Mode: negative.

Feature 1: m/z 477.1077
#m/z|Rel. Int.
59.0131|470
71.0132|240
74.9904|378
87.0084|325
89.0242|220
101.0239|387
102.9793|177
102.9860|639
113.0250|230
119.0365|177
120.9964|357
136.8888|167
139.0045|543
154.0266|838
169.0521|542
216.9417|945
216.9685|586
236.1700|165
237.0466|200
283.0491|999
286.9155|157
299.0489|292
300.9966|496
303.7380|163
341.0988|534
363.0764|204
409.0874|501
No annotation. The spectrum may be mixed. RT = 307 s Collision energy 40.

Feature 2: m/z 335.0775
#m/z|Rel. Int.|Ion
57.0336|94|C3H5O-
59.0127|341|C2H3O2-
71.0130|123|C3H3O2-
85.0288|129|C4H5O2-
89.0239|137|C3H5O3-
95.0132|61|C5H3O2-
98.9594|51|
98.9669|48|
101.0239|102|C4H5O3-
103.9988|46|
113.0243|117|C5H5O3-
119.0342|71|C4H7O4-
121.0290|78|C7H5O2-
125.0232|999|C6H5O3-
128.9973|64|
137.0251|161|
149.0249|105|
155.0721|137|
164.0125|115|
165.0184|455|C8H5O4-
166.9925|65|
170.9415|58|
173.0235|163|
177.0187|742|C9H5O4-
186.9984|79|
197.0447|281|C9H9O5-
203.0845|64|
213.9651|807|
300.9806|202|
Tentative composition C16H15O8-. The spectrum may be mixed. RT = 305 s Collision energy 40.

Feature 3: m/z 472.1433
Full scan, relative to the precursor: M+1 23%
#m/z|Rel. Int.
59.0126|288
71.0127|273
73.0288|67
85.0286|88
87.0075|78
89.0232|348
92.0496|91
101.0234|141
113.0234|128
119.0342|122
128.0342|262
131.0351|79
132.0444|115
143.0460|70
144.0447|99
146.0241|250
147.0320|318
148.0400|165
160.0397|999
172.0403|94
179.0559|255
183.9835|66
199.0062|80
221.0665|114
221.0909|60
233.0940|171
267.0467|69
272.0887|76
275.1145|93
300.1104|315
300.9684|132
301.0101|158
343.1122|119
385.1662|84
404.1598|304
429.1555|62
Unknown. RT = 307 s Collision energy 40.

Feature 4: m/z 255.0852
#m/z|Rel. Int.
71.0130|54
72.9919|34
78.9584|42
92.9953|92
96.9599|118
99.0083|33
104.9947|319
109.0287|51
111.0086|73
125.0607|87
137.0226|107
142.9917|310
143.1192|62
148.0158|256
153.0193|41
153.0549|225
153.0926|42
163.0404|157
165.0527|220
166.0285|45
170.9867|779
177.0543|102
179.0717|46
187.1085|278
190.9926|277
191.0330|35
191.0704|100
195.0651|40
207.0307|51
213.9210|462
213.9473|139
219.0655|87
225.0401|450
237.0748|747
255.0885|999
Not annotated. The spectrum may be mixed. RT = 307 s Collision energy 40.

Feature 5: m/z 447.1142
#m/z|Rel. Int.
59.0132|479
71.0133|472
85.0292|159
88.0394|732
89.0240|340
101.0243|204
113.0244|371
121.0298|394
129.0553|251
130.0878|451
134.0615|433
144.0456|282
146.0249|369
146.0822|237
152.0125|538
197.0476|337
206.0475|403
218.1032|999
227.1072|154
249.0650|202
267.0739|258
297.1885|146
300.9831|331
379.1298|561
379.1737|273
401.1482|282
Tentative composition C18H23O13-. Another ion of the same compound would help confirm this. The spectrum may be mixed. RT = 306 s Collision energy 40.

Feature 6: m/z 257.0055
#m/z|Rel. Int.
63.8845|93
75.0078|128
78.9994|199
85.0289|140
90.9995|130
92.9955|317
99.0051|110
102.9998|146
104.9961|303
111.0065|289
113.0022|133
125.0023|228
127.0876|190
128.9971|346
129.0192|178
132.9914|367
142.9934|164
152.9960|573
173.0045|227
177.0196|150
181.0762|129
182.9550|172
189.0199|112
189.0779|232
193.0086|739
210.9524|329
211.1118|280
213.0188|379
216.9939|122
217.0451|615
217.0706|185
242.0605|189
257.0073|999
No confident match or formula. The spectrum may be mixed. RT = 307 s Collision energy 40.

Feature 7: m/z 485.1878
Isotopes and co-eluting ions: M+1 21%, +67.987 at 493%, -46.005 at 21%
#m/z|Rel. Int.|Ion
59.0132|441|C2H3O2-
71.0133|308|C3H3O2-
73.0290|81|C3H5O2-
85.0288|139|C4H5O2-
89.0233|408|C3H5O3-
96.9599|250|
101.0243|285|C4H5O3-
113.0237|146|C5H5O3-
119.0351|154|C4H7O4-
125.0244|125|C6H5O3-
161.0461|172|
168.0587|81|
179.0563|190|
215.9158|315|
215.9422|403|
221.0695|90|
300.9975|135|
349.6887|90|
425.0800|81|
439.0868|99|
455.3386|74|
459.4687|94|
485.1843|999|C19H33O14- precursor
The ion is C19H33O14-. This scan alone may not settle the call. RT = 306 s Collision energy 40.

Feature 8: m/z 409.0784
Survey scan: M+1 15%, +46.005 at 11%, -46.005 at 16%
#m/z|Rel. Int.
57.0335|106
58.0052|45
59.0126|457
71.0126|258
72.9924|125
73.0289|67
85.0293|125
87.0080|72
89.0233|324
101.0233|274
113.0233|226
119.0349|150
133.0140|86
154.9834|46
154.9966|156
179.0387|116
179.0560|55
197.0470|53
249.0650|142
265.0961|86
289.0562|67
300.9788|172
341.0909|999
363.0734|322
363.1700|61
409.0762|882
No annotation. RT = 307 s Collision energy 40.

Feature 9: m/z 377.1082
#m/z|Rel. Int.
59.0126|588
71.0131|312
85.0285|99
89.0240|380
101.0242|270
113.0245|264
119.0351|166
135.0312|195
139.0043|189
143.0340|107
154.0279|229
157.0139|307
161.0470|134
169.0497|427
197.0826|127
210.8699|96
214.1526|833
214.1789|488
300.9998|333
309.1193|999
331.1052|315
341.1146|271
The ion is C15H21O11-. This scan alone may not settle the call. The spectrum may be mixed. RT = 306 s Collision energy 40.

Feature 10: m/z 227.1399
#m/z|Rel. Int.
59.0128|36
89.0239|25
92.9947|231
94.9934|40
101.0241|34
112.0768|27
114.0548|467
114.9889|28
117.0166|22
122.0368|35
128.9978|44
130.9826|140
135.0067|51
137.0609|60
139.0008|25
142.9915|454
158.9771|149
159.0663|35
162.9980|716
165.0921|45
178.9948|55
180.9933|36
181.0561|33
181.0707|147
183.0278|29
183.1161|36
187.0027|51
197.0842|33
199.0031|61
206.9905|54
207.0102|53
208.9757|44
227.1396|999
No confident match or formula. The spectrum may be mixed. RT = 305 s Collision energy 40.

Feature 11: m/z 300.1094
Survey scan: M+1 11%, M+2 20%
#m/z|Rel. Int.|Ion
88.0404|26|
92.0494|119|C6H6N-
96.9599|73|
114.0559|38|
123.0330|81|
136.0413|125|
138.0551|999|C7H8NO2-
148.0411|73|
163.0628|51|
164.0729|36|
217.1177|56|
217.1424|167|
232.0622|27|
285.0800|33|
300.1127|353|
Likely formula C13H19NO7 ([M-H]-, ion C13H18NO7-). This scan alone may not settle the call. RT = 307 s Collision energy 40.
Structure candidates for C13H19NO7 [M-H]-, most likely first: CCC1=C(C)C(=O)N(C2OC(CO)C(O)C(O)C2O)C1=O, p=0.29; other, p=0.71

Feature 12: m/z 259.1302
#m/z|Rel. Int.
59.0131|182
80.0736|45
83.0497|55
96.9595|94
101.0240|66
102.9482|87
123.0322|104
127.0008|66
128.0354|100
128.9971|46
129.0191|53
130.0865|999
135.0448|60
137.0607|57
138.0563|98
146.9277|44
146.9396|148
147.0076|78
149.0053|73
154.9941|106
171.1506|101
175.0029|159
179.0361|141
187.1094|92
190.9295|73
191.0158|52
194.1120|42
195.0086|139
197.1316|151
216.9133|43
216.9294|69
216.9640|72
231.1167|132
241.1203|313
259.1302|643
Losses from the precursor: C5H7NO3 to 130.0865. The spectrum may be mixed. RT = 307 s Collision energy 40.

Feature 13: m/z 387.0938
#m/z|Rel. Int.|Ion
57.0337|50|C3H5O-
59.0127|434|C2H3O2-
65.9172|28|
71.0128|284|C3H3O2-
72.9927|40|
75.0083|76|C2H3O3-
85.0291|110|C4H5O2-
87.0084|84|C3H3O3-
88.9270|25|
89.0231|318|C3H5O3-
93.0334|244|C6H5O-
95.0136|41|C5H3O2-
99.0081|57|C4H3O3-
101.0232|123|C4H5O3-
111.0189|309|
113.0235|296|C5H5O3-
115.0043|29|
119.0340|139|C4H7O4-
123.9169|26|
125.0245|48|C6H5O3-
137.0233|661|C7H5O3-
161.0456|39|
179.0558|149|C6H11O6-
211.0633|95|
243.0650|36|
249.0616|341|
267.0723|439|
300.9879|130|
341.1090|999|
387.0922|995|C16H19O11- precursor
The ion is C16H19O11-. The spectrum may be mixed. RT = 307 s Collision energy 40.

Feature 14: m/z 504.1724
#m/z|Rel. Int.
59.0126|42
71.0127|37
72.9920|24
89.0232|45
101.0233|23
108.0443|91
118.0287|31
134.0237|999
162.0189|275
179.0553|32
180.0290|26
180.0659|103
Unassigned. The spectrum may be mixed. RT = 307 s Collision energy 40.

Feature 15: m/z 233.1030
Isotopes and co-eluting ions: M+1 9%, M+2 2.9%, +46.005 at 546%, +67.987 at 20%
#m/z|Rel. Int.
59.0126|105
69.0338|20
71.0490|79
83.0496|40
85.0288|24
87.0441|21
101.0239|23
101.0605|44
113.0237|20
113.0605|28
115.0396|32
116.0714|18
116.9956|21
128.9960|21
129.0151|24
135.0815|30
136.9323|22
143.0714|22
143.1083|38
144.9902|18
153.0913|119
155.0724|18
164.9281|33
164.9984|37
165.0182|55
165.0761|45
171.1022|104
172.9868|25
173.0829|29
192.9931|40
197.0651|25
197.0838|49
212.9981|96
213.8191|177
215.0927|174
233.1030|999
The ion is C10H17O6-. RT = 306 s Collision energy 40.

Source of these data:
Organism: Triticum aestivum
Instrument: Thermo Q Exactive HF-X Orbitrap
Strain: Zhoumai 22
Method: negative polarity, C18
Material: grain
Extract: 80% methanol
Sample: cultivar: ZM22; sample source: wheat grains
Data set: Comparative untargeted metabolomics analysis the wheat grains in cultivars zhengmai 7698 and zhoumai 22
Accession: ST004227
